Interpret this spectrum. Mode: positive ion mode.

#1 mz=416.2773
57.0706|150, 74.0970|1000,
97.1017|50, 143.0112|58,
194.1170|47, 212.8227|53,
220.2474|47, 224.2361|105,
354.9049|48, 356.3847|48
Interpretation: Composition C18H43NO7P+; not identified further. Class: Organic phosphoric acids and derivatives. This scan alone may not settle the call. Confidence 0.97. Elutes at 446 s.
Assigned peaks: 57.0706 C4H9+ | 97.1017 C7H13+ | 143.0112 C2H8O5P+

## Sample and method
Source given for the study: environmental samples
Acquired on: Q Exactive HF
Study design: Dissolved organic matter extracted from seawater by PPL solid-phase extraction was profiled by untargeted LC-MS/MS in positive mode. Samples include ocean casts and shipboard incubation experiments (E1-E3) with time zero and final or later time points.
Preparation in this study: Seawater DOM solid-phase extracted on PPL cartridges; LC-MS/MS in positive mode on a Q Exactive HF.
Run details: extract: PPL solid-phase extraction; setting: ocean cast 43; material: seawater dissolved organic matter; method: LC-MS/MS positive mode, Q Exactive HF
Dataset: LC-MS/MS based non-targeted metabolomics from PPL solid-phase-extracted DOM from EXPORTS
Accession: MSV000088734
